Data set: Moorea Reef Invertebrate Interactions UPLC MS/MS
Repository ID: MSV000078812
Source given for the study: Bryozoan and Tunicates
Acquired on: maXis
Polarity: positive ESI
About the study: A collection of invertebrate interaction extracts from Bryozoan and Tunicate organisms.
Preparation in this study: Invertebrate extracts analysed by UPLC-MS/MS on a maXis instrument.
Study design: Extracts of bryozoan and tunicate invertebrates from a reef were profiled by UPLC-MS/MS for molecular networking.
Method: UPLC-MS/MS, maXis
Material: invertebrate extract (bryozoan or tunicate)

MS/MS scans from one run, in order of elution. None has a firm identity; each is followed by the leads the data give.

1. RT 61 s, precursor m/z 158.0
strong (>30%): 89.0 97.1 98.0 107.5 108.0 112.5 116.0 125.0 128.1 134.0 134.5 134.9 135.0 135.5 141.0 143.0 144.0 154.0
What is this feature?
Likely inorganic or metal-containing ion. A better scan would help confirm this.

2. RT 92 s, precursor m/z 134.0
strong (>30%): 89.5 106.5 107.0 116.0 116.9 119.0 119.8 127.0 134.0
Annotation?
Likely inorganic or metal-containing ion. A better scan would help confirm this.

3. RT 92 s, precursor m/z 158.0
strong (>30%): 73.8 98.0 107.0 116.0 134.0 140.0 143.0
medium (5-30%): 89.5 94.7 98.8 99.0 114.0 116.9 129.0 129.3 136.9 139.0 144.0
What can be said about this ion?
Likely inorganic or metal-containing ion. A better scan would help confirm this.

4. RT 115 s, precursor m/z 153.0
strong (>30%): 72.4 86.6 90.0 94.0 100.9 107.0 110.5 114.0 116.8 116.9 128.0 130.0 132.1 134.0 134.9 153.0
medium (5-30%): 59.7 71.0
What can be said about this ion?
Likely inorganic or metal-containing ion. A better scan would help confirm this.

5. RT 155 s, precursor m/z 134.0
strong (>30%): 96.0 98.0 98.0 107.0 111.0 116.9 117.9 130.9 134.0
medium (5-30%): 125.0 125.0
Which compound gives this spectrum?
Likely inorganic or metal-containing ion. A better scan would help confirm this.

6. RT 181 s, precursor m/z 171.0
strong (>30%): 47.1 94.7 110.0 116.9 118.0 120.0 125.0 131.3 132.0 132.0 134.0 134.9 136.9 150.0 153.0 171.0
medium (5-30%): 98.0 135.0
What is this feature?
Likely inorganic or metal-containing ion. A better scan would help confirm this.

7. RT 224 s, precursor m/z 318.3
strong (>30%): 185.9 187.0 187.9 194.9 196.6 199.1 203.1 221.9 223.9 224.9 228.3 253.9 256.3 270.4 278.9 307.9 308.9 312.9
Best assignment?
Best ion formula, uncertain: C18H40NO3+. A better scan would help confirm this.

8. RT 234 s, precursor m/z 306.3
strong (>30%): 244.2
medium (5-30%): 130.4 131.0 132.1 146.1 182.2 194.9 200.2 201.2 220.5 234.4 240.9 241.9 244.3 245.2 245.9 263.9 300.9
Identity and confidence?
Best ion formula, uncertain: C16H36NO4+. The call may need more than this one scan.

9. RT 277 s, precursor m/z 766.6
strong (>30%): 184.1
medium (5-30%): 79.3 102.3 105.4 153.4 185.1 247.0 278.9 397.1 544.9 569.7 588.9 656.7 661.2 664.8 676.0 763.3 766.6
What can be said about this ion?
Best ion formula, uncertain: C44H81NO7P+. A better scan would help confirm this.

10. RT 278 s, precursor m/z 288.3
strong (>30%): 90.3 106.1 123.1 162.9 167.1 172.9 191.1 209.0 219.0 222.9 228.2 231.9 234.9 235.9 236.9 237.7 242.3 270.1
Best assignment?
Best ion formula, uncertain: C17H38NO2+. A better scan would help confirm this.

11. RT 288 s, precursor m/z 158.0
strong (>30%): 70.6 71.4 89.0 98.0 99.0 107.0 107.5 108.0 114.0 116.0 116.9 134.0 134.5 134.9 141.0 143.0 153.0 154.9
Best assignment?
Likely inorganic or metal-containing ion. A better scan would help confirm this.

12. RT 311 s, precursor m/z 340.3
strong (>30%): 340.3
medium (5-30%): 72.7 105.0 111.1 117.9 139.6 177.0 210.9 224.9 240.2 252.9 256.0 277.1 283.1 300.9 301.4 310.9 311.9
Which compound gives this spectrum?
Best ion formula, uncertain: C20H38NO3+. A better scan would help confirm this.

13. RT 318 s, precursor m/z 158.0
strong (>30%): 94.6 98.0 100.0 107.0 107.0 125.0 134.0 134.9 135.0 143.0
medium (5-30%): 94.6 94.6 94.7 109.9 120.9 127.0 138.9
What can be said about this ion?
Likely inorganic or metal-containing ion. A better scan would help confirm this.

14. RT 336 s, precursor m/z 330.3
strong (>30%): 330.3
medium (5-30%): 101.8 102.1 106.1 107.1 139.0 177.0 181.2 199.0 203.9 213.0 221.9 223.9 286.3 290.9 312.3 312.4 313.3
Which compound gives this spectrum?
Best ion formula, uncertain: C20H44NO2+. A better scan would help confirm this.

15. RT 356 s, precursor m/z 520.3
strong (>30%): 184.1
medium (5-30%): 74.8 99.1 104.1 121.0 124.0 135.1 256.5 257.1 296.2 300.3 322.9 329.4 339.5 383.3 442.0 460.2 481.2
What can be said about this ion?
Best ion formula, uncertain: C26H51NO7P+. A better scan would help confirm this.

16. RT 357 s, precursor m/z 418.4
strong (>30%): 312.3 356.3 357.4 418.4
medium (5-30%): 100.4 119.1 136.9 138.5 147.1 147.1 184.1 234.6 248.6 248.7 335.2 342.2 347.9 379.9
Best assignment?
Best ion formula, uncertain: C24H52NO4+. A better scan would help confirm this.

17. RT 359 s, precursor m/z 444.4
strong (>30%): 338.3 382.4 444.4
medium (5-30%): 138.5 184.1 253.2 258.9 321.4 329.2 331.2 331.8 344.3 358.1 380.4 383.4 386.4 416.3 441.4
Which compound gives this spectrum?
Best ion formula, uncertain: C26H54NO4+. The call may need more than this one scan.

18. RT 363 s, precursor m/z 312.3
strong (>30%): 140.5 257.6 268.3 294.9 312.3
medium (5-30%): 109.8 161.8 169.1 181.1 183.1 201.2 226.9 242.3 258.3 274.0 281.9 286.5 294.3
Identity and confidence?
Best ion formula, uncertain: C20H42NO+. The call may need more than this one scan.

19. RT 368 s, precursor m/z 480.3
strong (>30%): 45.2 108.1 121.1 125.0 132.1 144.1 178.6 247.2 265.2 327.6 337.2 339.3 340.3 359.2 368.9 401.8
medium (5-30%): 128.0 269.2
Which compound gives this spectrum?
Best ion formula, uncertain: C23H47NO7P+. A better scan would help confirm this.

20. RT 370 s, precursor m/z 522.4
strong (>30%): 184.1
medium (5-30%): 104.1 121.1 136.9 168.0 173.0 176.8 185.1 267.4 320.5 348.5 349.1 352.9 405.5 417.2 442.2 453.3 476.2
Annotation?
Composition C26H53NO7P+; not identified further. A better scan would help confirm this.

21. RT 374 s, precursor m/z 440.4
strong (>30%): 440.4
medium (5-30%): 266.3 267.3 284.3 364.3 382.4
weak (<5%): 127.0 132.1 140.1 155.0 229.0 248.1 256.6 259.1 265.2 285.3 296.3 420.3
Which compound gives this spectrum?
Best ion formula, uncertain: C24H51NNaO4+. This ion alone may not settle the call.

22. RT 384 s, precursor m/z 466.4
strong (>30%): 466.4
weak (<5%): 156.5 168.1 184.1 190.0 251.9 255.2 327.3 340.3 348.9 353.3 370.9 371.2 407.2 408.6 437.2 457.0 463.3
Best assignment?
Composition C26H53NNaO4+; not identified further. This ion alone may not settle the call.

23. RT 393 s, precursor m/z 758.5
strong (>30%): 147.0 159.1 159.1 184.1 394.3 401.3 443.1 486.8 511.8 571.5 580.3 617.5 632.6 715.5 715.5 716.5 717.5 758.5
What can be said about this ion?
Best ion formula, uncertain: C42H74NNaO7P+. This ion alone may not settle the call.

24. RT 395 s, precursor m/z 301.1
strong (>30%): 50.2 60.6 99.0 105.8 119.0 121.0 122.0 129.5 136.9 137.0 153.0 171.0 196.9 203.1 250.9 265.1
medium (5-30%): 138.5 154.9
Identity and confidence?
Best ion formula, uncertain: C16H22NaO4+. This ion alone may not settle the call.

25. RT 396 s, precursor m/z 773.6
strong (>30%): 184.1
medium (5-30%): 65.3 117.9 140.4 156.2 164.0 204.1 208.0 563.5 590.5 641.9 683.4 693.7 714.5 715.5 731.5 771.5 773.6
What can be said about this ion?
A weak lead: PC 34:3, C42H78NO8P, [M+NH4]+. A better scan would help confirm this.
